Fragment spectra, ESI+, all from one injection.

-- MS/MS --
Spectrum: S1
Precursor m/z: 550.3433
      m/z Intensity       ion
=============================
 101.0562       809
 122.0939       809
 133.0835      1324
 145.0851       851 C7H13O3+
 221.1402       906 C13H19NO2+•
 229.9215       781
 265.1389       656
 295.1111       809
 339.1993       656
 380.9825       837
 445.2516       837
 533.3182      5396 C23H49O13+ (NH3 lost)
 534.3124      1339 C22H48NO13+ (CH4 lost)
 550.3394     10000 precursor
Ion formula C23H52NO13+; adduct and structure open. Likely class: Glycerolipids. A better scan would help confirm this. Retention time: 171 s.

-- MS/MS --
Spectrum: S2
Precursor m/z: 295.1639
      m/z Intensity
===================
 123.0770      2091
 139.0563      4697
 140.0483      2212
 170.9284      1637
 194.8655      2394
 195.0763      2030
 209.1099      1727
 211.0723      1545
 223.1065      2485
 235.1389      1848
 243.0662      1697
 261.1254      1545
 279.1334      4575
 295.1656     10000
Best ion formula, uncertain: C15H23N2O4+. A better scan would help confirm this. Retention time: 181 s.

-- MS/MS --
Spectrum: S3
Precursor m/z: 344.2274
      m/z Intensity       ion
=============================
 123.0485       544
 131.0679      1071
 175.1235       867
 214.1165       731
 221.1384       595
 229.1134       800
 231.1697       612
 242.0037       663
 243.1480       731
 246.1487       901
 277.0069      1003
 327.2001     10000 C14H31O8+ (NH3 lost)
 328.2019      2432
 344.2266      4014 precursor
C14H30O8, seen as [M+NH4]+; assigned to heptaethylene glycol, OCCOCCOCCOCCOCCOCCOCCO. Likely class: Organooxygen compounds. A better scan would help confirm this. Retention time: 150 s.
Possible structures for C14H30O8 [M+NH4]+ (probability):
  heptaethylene glycol, OCCOCCOCCOCCOCCOCCOCCO (0.91)
  something else (0.09)

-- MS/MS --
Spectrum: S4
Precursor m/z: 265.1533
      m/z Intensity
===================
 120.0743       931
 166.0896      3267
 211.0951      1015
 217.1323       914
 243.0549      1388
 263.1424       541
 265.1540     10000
Best ion formula, uncertain: C14H21N2O3+. A better scan would help confirm this. Retention time: 142 s.

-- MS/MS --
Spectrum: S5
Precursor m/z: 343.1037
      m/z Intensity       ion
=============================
 123.0392       773
 145.0467       751
 181.0493     10000 C9H9O4+
 182.0516      1031
 184.0357       818
 199.0621       942
 207.1397       583
 213.1587       527
 271.1177       561 C13H19O6+ (C2O3 lost)
 283.1424       538
 297.1087       662
 301.1233       572
 325.0912      1447 C15H17O8+ (H2O lost)
 343.1055      2734 precursor
Best ion formula, uncertain: C15H19O9+. Retention time: 183 s.

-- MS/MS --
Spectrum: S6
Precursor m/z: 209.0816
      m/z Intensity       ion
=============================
  91.0545       282   C7H7+
  99.0443       546 C5H7O2+
 133.1026       320
 134.1070       464
 136.9801       295
 153.0503       226
 153.0935       496
 162.0031       351
 164.0712       358
 177.0537      1242 C10H9O3+ (CH4O lost)
 178.0630       295 C10H10O3+•
 191.0700       891 C11H11O3+ (H2O lost)
 193.1442       389
 209.0816     10000 precursor
Likely formula C11H12O4 ([M+H]+, ion C11H13O4+). Retention time: 195 s.

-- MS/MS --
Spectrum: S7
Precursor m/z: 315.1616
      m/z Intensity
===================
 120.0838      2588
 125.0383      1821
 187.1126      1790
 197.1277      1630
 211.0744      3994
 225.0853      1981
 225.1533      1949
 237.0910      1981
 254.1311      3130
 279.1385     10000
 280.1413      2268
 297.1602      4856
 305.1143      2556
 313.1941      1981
Ion formula C19H23O4+; adduct and structure open. A better scan would help confirm this. Much of the strong signal is not assigned to this ion. Retention time: 175 s.

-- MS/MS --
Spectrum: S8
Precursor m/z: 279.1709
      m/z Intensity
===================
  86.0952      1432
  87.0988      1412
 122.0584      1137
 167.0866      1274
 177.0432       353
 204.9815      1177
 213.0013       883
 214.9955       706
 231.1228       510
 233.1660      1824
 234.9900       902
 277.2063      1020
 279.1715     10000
Ion formula C15H23N2O3+; adduct and structure open. A better scan would help confirm this. Retention time: 162 s.

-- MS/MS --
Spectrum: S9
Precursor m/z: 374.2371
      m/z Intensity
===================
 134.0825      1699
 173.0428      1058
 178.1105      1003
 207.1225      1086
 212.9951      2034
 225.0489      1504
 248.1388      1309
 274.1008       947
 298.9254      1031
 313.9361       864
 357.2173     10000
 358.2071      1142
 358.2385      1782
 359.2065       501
Ion formula C15H36NO9+; adduct and structure open. A better scan would help confirm this. Much of the strong signal is not assigned to this ion. Retention time: 144 s.

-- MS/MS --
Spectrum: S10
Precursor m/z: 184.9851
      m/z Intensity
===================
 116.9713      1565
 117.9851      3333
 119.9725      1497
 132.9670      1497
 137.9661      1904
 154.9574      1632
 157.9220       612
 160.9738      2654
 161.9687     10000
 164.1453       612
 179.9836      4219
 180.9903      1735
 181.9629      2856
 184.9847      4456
Reads as inorganic or metal-containing ion. A better scan would help confirm this. Retention time: 46 s.

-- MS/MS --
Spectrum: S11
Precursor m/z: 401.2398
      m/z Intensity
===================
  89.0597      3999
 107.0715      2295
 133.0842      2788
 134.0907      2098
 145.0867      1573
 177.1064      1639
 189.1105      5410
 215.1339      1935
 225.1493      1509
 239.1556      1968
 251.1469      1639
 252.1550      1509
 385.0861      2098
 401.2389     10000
Best ion formula, uncertain: C17H37O10+. A better scan would help confirm this. Retention time: 152 s.

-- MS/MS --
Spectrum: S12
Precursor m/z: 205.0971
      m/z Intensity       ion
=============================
 146.0616       814
 159.0931       245
 170.0644       266
 188.0698     10000 C11H10NO2+ (NH3 lost)
 189.0732      1153
 205.0968      2490 precursor
[M+H]+ of C11H12N2O2; best candidate, uncertain: Tryptophan, NC(Cc1c[nH]c2ccccc12)C(=O)O. Likely class: Indoles and derivatives. A better scan would help confirm this. Retention time: 108 s.
Possible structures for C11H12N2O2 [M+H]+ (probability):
  Tryptophan, NC(Cc1c[nH]c2ccccc12)C(=O)O (0.68)
  2-(1H-indol-3-ylmethylamino)acetic acid, O=C(O)CNCc1c[nH]c2ccccc12 (0.04)
  something else (0.28)

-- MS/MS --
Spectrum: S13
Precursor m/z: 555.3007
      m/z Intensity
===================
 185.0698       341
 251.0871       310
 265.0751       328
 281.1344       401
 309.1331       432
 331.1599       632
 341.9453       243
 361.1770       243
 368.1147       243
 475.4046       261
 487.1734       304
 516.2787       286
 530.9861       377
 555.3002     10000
Best ion formula, uncertain: C23H48NaO13+. Another ion of the same compound would help confirm this. Retention time: 171 s.

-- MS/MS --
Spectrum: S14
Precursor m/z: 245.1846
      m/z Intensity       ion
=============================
  86.0958      8218 C5H12N+
 101.0573      1318
 198.1238      1163
 211.1414      1318
 214.1425       827 C11H20NO3+ (CH5N lost)
 220.0210       620
 226.2224       775
 245.1858     10000 precursor
Likely formula C12H24N2O3 ([M+H]+, ion C12H25N2O3+). Likely class: Carboxylic acids and derivatives. A better scan would help confirm this. Retention time: 147 s.
Possible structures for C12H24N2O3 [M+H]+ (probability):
  Leucylleucine, CC(C)CC(N)C(=O)NC(CC(C)C)C(=O)O (0.21)
  H-Leu-Ile-OH, CCC(C)C(NC(=O)C(N)CC(C)C)C(=O)O (0.04)
  something else (0.75)

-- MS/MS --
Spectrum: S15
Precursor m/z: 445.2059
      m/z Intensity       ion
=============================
 105.0698      1235   C8H9+
 111.0424      1395
 165.0905      1133 C10H13O2+
 175.0698      1235
 183.1160      1105 C14H15+
 189.0915       959 C12H13O2+
 193.0830      1454
 199.1227      1425
 217.1250      1715
 247.1313      2603 C15H19O3+
 248.1402      1177 C15H20O3+•
 265.1420     10000 C15H21O4+
 266.1458      2340
 267.1468      1584
[M+H]+ of C21H32O10; a weak lead is dihydrophaseic acid 4-O-glucoside, CC(C=CC1(O)C2(C)COC1(C)CC(OC1OC(CO)C(O)C(O)C1O)C2)=CC(=O)O or something close to it. Retention time: 162 s.
Possible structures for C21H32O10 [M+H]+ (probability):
  dihydrophaseic acid 4-O-glucoside, CC(C=CC1(O)C2(C)COC1(C)CC(OC1OC(CO)C(O)C(O)C1O)C2)=CC(=O)O (0.60)
  something else (0.40)

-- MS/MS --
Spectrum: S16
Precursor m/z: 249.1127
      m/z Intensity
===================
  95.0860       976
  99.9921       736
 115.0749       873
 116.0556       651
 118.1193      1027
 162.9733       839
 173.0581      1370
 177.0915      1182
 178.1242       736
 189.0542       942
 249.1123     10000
Ion formula C14H17O4+; adduct and structure open. A better scan would help confirm this. Retention time: 174 s.

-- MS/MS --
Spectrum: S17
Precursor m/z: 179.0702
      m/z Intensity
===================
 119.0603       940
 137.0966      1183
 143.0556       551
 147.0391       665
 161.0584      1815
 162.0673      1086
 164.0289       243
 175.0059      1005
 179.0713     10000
Likely formula C10H10O3 ([M+H]+, ion C10H11O3+). Retention time: 191 s.

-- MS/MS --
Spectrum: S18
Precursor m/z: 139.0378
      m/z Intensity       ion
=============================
 121.0281      7368 C7H5O2+ (H2O lost)
 122.0320       518
 139.0393     10000 precursor
[M+H]+ of C7H6O3; best candidate, uncertain: Salicylic acid, O=C(O)c1ccccc1O. Retention time: 186 s.
Possible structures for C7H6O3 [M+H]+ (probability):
  Salicylic acid, O=C(O)c1ccccc1O (0.57)
  4-oxocyclohexa-1,5-diene-1-carboxylic acid, O=C1C=CC(C(=O)O)=CC1 (0.04)
  something else (0.39)

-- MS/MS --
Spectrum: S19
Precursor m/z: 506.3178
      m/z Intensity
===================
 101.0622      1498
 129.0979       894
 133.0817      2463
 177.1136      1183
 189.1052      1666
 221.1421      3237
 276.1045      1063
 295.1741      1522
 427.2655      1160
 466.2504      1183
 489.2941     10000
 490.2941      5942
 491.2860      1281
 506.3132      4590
Ion formula C21H48NO12+; adduct and structure open. A better scan would help confirm this. Retention time: 165 s.

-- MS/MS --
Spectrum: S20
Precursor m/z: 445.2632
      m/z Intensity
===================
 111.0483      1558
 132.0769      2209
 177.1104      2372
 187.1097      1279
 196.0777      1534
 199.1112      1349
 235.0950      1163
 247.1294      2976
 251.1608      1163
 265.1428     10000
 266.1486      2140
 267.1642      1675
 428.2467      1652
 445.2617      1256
Best ion formula, uncertain: C19H41O11+. Another ion of the same compound would help confirm this. Much of the strong signal is not assigned to this ion. Retention time: 159 s.

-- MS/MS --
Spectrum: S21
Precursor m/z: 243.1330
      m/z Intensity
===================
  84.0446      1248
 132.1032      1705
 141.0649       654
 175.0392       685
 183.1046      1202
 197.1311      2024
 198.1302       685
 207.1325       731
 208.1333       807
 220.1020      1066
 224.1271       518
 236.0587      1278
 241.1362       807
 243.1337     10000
Likely formula C11H18N2O4 ([M+H]+, ion C11H19N2O4+). Retention time: 153 s.

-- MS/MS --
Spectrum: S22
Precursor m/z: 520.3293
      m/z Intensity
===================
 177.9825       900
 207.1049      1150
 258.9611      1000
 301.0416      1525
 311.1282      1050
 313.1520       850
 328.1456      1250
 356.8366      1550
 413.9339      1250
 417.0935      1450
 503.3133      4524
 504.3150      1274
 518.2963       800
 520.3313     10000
Best ion formula, uncertain: C22H50NO12+. A better scan would help confirm this. Retention time: 177 s.

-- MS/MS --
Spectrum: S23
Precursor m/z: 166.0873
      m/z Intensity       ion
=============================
 103.0535       169
 120.0803      7227 C8H10N+ (CH2O2 lost)
 121.0828       456
 149.0565       366
 150.0640       153
 162.0118       203
 166.0854     10000 precursor
Best ion formula, uncertain: C9H12NO2+. A better scan would help confirm this. Retention time: 55 s.
Possible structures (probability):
  Cinnamic acid, O=C(O)C=Cc1ccccc1 as [M+NH4]+ (0.16)
  Phenylalanine, NC(Cc1ccccc1)C(=O)O as [M+H]+ (0.04)
  something else (0.80)

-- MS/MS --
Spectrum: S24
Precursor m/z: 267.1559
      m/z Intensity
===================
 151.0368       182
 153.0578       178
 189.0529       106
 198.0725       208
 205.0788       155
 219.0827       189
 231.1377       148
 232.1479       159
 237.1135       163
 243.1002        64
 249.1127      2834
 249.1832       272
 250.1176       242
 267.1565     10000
Best ion formula, uncertain: C13H24NaO4+. A better scan would help confirm this. Retention time: 185 s.

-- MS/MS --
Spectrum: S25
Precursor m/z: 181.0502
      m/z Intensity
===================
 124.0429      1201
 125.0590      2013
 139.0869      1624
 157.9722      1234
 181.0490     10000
Best ion formula, uncertain: C9H9O4+. A better scan would help confirm this. Retention time: 181 s.

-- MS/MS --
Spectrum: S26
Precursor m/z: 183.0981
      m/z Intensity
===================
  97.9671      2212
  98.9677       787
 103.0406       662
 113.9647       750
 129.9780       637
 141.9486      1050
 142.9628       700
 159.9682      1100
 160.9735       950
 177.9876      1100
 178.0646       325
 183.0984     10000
Best ion formula, uncertain: C6H11N6O+. A better scan would help confirm this. Retention time: 109 s.

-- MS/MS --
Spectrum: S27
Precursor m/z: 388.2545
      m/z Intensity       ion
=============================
 133.0870       540 C6H13O3+
 136.1155      1047
 177.1105       889
 178.1194       905
 207.1381      3032 C13H19O2+
 221.1431      1635
 283.1701      1047
 302.8399       667
 322.8591       778
 327.1967       635
 341.0741       762
 371.2247     10000 C16H35O9+ (NH3 lost)
 372.2249      2317 C15H34NO9+ (CH4 lost)
 373.2263       984
Ion formula C16H38NO9+; adduct and structure open. Likely class: Organooxygen compounds. A better scan would help confirm this. Retention time: 158 s.

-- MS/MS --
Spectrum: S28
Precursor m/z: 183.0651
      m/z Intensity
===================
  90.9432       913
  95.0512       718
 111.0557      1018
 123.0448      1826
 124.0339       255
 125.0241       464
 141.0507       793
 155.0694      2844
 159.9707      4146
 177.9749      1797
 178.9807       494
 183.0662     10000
Ion formula C9H11O4+; adduct and structure open. Retention time: 170 s.

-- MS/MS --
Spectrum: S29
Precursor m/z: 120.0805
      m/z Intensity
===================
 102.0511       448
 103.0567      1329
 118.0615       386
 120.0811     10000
Ion formula C8H10N+; adduct and structure open. A better scan would help confirm this. Retention time: 50 s.

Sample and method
Sample origin: Homo sapiens
Acquired on: maXis
Preparation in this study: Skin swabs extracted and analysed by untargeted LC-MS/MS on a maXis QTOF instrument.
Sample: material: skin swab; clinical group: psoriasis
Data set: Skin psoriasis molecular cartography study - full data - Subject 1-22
Tags: Skin, Psoriasis
